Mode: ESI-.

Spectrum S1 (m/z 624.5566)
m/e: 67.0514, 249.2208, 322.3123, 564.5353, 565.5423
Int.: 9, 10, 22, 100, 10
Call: A weak lead: Cer 36:1;O2, C36H71NO3, [M+CH3COO]-. Confidence 0.64. RT 945 s. Collision energy 30.
Peak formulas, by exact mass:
- 322.3123 C21H40NO-
- 564.5353 C36H70NO3-

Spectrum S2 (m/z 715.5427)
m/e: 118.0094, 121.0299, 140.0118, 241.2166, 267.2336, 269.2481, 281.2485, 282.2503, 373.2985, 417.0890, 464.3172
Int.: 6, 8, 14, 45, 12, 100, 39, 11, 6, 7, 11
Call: Best ion formula, uncertain: C44H73O7-. The selected precursor is its M+2 isotope peak. Confidence 0.51. RT 945 s. Collision energy 30.

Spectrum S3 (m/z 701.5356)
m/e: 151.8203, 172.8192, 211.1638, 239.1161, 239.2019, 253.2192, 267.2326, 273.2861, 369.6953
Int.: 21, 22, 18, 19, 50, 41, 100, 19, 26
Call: Best ion formula, uncertain: C43H73O7-. This scan alone may not settle the call. RT 944 s. Collision energy 30.

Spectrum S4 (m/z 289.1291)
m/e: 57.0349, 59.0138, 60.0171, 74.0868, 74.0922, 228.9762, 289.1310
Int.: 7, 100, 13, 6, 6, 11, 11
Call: Best ion formula, uncertain: C13H21O7-. This scan alone may not settle the call. Confidence 0.88. The spectrum may be mixed. RT 943 s. Collision energy 30.
Peak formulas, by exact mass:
- 57.0349 C3H5O-
- 59.0138 C2H3O2-
- 289.1310 C13H21O7- precursor

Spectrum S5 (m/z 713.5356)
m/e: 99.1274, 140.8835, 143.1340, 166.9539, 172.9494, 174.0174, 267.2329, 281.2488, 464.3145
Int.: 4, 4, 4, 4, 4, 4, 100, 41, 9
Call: Best ion formula, uncertain: C44H73O7-. This scan alone may not settle the call. Confidence 0.71. RT 944 s. Collision energy 30.
Peak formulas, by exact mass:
- 267.2329 C17H31O2-
- 281.2488 C18H33O2-

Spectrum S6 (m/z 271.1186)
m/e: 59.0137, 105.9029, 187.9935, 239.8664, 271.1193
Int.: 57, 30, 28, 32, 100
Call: Best ion formula, uncertain: C13H19O6-. This scan alone may not settle the call. RT 944 s. Collision energy 30.

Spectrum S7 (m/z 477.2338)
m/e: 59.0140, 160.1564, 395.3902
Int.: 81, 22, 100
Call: Ion formula C22H37O11-; adduct and structure open. This scan alone may not settle the call. Some main peaks are unassigned, so the spectrum may be mixed. The spectrum may be mixed. RT 944 s. Collision energy 30.

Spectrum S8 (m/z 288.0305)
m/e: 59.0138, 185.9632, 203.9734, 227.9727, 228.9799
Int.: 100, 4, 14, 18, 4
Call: Candidate ion formulas, none certain: C11H12Cl2N3O2- (score 0.28, explains 64%). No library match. The spectrum may be mixed. RT 944 s. Collision energy 30.

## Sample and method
Instrument: Thermo Orbitrap ID-X Tribrid
Preparation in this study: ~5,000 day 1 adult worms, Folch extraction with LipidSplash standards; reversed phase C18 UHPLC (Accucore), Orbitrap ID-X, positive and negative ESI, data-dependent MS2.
Run type: pooled QC
Method: negative mode lipidomics, C18
This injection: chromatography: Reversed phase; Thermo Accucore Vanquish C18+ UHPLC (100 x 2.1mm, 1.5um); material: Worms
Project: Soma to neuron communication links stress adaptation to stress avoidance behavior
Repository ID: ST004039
